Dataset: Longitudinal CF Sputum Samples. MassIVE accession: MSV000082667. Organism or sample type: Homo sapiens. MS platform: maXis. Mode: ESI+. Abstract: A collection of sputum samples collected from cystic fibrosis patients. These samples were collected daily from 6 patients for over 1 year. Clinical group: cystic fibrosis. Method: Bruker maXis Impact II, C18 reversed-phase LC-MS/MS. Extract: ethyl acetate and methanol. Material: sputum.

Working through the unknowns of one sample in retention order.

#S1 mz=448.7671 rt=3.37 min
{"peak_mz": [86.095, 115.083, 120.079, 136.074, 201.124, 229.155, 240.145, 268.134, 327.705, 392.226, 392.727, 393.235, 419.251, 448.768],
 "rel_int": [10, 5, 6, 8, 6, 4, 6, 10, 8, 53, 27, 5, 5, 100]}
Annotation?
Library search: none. No formula scored well. Small ions: 86.095 C5H12N+. Commonly read as 86.095 (leucine or isoleucine immonium), though other structures fit.

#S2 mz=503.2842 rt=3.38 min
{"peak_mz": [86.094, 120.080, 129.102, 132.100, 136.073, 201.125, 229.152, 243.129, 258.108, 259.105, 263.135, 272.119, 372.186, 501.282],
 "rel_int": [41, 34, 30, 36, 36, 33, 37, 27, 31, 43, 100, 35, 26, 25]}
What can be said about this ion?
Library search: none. No formula scored well. Small ions: 129.102 C6H13N2O+, 120.080 C8H10N+. Commonly read as 120.080 (phenylalanine immonium), though other structures fit.

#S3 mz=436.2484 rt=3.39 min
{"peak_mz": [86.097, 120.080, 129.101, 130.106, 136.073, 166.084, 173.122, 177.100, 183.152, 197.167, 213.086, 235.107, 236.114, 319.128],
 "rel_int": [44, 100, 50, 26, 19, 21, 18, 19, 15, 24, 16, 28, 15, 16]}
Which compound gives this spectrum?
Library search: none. No formula scored well. Small ions: 120.080 C8H10N+. Commonly read as 120.080 (phenylalanine immonium), though other structures fit.

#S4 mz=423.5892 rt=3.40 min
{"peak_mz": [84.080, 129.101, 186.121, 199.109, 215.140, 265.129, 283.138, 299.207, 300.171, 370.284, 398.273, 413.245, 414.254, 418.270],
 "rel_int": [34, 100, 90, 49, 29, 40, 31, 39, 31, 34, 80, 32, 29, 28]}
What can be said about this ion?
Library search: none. No formula scored well. Small ions: 84.080 C5H10N+. Commonly read as 84.080 (lysine or pipecolate immonium), though other structures fit.

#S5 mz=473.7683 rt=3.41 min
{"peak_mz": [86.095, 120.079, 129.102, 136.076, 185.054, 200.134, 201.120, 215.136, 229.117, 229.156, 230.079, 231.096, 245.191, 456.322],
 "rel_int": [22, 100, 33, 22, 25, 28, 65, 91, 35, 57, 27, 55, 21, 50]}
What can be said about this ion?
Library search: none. No formula scored well. Small ions: 129.102 C6H13N2O+, 86.095 C5H12N+. Commonly read as 86.095 (leucine or isoleucine immonium), though other structures fit.

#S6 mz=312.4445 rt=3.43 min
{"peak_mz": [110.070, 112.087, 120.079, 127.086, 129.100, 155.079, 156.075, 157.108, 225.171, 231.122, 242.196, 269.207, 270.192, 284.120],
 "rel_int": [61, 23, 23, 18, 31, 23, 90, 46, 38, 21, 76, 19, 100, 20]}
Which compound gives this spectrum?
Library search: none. No formula scored well. Small ions: 110.070 C5H8N3+. Commonly read as 110.070 (histidine immonium), though other structures fit.

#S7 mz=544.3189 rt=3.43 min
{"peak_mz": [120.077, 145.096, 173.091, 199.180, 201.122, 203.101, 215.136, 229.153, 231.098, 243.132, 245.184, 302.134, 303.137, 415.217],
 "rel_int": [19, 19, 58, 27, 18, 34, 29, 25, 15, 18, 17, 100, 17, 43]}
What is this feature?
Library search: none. No formula scored well. Small ions: 145.096 C6H13N2O2+.

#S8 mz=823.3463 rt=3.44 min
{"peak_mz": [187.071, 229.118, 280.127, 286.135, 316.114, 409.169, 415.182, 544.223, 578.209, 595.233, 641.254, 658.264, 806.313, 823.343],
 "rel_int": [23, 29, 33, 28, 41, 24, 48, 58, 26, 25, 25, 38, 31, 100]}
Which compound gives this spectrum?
Best ion formula, uncertain: C35H51N8O15+.
Fragment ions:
m/z 229.118 C11H13N6+
m/z 280.127 C13H18N3O4+
m/z 316.114 C13H14N7O3+
m/z 806.313 C35H48N7O15+ (loss of NH3)
m/z 823.343 C35H51N8O15+ precursor
Possible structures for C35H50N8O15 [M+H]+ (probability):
CC(C)CC(NC(=O)C(N)CC(=O)O)C(=O)NCC(=O)NC(CCC(=O)O)C(=O)NC(CCC(=O)O)C(=O)NC(CC(N)=O)C(=O)NC(Cc1ccccc1)C(=O)O (15%)
something else (85%)

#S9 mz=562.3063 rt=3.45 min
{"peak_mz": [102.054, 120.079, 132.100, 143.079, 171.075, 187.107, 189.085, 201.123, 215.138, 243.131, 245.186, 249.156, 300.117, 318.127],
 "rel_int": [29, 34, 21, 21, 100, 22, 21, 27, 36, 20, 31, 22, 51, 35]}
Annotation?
Best ion formula, uncertain: C24H44N5O10+.
Fragment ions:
m/z 102.054 C4H8NO2+
m/z 132.100 C6H14NO2+
m/z 171.075 C7H11N2O3+
m/z 187.107 C8H15N2O3+
m/z 189.085 C7H13N2O4+
m/z 201.123 C9H17N2O3+
m/z 215.138 C10H19N2O3+
m/z 243.131 C9H17N5O3+•
m/z 245.186 C12H25N2O3+
m/z 300.117 C12H18N3O6+
m/z 318.127 C12H20N3O7+

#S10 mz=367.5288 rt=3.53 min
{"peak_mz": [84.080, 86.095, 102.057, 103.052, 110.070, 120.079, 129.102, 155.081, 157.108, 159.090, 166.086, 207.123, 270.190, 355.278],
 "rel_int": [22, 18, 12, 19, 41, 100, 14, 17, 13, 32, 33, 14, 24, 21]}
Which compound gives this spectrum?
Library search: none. No formula scored well. Small ions: 166.086 C9H12NO2+, 159.090 C10H11N2+, 155.081 C7H11N2O2+, 110.070 C5H8N3+, 84.080 C5H10N+. Commonly read as 159.090 (tryptophan immonium), 110.070 (histidine immonium), 84.080 (lysine or pipecolate immonium), though other structures fit.

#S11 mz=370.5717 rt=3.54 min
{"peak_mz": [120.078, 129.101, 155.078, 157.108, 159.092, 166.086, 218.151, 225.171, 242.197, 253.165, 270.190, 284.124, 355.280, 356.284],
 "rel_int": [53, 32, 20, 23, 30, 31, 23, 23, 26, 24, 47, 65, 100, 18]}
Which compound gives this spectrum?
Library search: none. No formula scored well.

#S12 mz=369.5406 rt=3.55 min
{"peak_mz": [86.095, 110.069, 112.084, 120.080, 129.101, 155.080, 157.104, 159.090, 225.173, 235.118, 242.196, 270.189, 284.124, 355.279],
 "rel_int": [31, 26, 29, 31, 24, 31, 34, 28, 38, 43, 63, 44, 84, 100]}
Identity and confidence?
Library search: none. No formula scored well. Small ions: 159.090 C10H11N2+, 120.080 C8H10N+. Commonly read as 159.090 (tryptophan immonium), 120.080 (phenylalanine immonium), though other structures fit.

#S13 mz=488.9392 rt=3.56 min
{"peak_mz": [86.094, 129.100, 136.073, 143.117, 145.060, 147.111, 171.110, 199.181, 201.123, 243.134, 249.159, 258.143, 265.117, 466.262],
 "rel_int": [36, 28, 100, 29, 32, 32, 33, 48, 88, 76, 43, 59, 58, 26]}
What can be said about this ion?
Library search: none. No formula scored well. Small ions: 145.060 C5H9N2O3+.

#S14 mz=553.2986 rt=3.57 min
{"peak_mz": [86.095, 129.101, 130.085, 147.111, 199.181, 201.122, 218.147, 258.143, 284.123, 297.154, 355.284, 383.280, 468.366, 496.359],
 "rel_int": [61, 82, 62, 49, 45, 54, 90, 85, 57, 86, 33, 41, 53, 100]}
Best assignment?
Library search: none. No formula scored well. Small ions: 130.085 C6H12NO2+, 86.095 C5H12N+. Commonly read as 86.095 (leucine or isoleucine immonium), though other structures fit.

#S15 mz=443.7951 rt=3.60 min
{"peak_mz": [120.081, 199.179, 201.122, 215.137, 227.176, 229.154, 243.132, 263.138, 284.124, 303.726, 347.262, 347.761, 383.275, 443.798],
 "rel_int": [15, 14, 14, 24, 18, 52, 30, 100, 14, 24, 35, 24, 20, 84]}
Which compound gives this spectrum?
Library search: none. No formula scored well.

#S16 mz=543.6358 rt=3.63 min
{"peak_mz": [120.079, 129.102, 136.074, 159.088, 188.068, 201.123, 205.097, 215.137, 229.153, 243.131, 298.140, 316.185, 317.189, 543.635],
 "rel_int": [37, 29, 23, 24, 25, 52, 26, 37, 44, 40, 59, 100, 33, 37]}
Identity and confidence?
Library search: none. No formula scored well. Small ions: 129.102 C6H13N2O+.

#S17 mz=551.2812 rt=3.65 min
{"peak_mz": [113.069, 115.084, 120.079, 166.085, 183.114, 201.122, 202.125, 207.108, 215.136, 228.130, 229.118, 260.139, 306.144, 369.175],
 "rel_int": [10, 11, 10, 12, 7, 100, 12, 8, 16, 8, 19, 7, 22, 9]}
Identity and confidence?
Ion C25H39N6O8+, likely [M+H]+ of C25H38N6O8; structure open.
Fragment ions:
m/z 166.085 C9H12NO2+
m/z 201.122 C9H17N2O3+
m/z 207.108 C6H15N4O4+
m/z 369.175 C16H25N4O6+

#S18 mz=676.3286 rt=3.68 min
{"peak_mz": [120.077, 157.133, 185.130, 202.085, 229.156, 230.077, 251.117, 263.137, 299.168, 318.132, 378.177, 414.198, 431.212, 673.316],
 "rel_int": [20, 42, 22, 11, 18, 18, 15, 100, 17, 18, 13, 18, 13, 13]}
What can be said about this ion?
Ion C31H46N7O10+, likely [M+H]+ of C31H45N7O10; structure open. Likely class: Peptidomimetics. A better scan would help confirm this.
Fragment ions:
m/z 157.133 C8H17N2O+
m/z 202.085 C12H12NO2+
m/z 229.156 C14H19N3+•
m/z 251.117 C16H15N2O+
m/z 263.137 C14H19N2O3+
m/z 299.168 C12H27O8+
m/z 431.212 C18H31N4O8+

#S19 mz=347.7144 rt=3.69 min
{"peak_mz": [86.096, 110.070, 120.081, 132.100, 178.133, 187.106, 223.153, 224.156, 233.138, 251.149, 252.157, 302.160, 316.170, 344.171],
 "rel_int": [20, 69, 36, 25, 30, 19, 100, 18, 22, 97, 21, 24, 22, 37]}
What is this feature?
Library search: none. No formula scored well. Small ions: 110.070 C5H8N3+, 86.096 C5H12N+. Commonly read as 110.070 (histidine immonium), 86.096 (leucine or isoleucine immonium), though other structures fit.

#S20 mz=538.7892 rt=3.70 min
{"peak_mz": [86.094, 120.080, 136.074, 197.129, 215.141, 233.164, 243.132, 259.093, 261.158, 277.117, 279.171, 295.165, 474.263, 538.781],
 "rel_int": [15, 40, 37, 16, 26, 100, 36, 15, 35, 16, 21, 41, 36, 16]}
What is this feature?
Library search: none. No formula scored well. Small ions: 120.080 C8H10N+. Commonly read as 120.080 (phenylalanine immonium), though other structures fit.

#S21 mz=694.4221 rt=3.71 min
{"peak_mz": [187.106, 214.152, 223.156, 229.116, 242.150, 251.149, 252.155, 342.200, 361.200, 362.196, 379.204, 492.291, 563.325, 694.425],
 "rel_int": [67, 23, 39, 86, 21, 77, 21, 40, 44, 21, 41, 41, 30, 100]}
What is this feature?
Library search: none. No formula scored well.

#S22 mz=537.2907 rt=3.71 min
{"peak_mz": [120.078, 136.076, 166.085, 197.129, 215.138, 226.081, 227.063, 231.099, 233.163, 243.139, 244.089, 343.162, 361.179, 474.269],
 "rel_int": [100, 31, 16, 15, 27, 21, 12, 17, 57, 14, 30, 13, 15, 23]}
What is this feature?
Ion C26H41N4O8+, likely [M+H]+ of C26H40N4O8; structure open. A better scan would help confirm this.
Fragment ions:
m/z 166.085 C9H12NO2+
m/z 215.138 C10H19N2O3+
m/z 226.081 C9H12N3O4+
m/z 231.099 C12H13N3O2+•
m/z 233.163 C14H21N2O+
m/z 343.162 C19H23N2O4+
m/z 361.179 C24H25O3+

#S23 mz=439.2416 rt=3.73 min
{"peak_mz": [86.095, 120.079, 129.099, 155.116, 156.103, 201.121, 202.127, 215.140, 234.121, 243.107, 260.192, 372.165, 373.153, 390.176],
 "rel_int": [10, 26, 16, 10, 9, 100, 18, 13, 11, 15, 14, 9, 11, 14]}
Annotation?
Best ion formula, uncertain: C22H35N2O7+. A better scan would help confirm this.
Fragment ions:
m/z 86.095 C5H12N+
m/z 120.079 C8H10N+
m/z 155.116 C8H15N2O+
m/z 201.121 C9H17N2O3+

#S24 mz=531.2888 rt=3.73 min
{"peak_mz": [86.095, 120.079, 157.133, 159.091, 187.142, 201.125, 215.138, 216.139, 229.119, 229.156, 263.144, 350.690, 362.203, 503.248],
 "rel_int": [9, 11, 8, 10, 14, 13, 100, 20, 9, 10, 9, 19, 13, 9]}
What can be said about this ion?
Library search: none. No formula scored well. Small ions: 159.091 C10H11N2+, 157.133 C8H17N2O+, 120.079 C8H10N+.

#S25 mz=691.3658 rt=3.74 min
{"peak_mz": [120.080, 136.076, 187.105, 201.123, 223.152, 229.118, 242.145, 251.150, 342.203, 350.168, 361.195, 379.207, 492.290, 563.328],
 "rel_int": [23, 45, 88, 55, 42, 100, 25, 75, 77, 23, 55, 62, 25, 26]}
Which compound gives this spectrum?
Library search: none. No formula scored well. Small ions: 120.080 C8H10N+. Commonly read as 120.080 (phenylalanine immonium), though other structures fit.

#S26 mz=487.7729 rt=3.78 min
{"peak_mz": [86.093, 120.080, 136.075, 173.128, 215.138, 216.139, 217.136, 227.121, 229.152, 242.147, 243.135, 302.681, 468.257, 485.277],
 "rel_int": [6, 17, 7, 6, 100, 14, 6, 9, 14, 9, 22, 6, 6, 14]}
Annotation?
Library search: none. No formula scored well. Small ions: 136.075 C8H10NO+, 120.080 C8H10N+. Commonly read as 120.080 (phenylalanine immonium), though other structures fit.

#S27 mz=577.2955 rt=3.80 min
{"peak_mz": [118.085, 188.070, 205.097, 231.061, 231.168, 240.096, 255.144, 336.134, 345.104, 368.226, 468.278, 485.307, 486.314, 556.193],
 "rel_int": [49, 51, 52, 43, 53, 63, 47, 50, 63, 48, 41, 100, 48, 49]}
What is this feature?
Best ion formula, uncertain: C27H41N6O8+. This ion alone may not settle the call.
Fragment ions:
m/z 118.085 C5H12NO2+
m/z 188.070 C11H10NO2+
m/z 231.061 C9H7N6O2+
m/z 240.096 C10H14N3O4+
m/z 255.144 C11H19N4O3+
m/z 336.134 C21H20O4+•
m/z 345.104 C15H15N5O5+•
m/z 468.278 C22H38N5O6+

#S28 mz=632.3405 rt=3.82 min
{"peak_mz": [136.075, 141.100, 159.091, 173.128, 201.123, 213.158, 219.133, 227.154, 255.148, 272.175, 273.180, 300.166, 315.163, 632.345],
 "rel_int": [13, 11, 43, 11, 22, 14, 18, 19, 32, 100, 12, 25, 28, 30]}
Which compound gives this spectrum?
Best ion formula, uncertain: C30H46N7O8+. A better scan would help confirm this.
Fragment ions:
m/z 136.075 C8H10NO+
m/z 159.091 C10H11N2+
m/z 173.128 C8H17N2O2+
m/z 213.158 C11H21N2O2+
m/z 255.148 C16H19N2O+

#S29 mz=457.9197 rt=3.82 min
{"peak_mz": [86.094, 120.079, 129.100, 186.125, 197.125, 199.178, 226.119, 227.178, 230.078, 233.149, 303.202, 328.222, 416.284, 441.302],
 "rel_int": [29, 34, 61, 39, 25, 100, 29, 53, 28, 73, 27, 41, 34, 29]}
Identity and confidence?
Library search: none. No formula scored well. Small ions: 120.079 C8H10N+. Commonly read as 120.079 (phenylalanine immonium), though other structures fit.
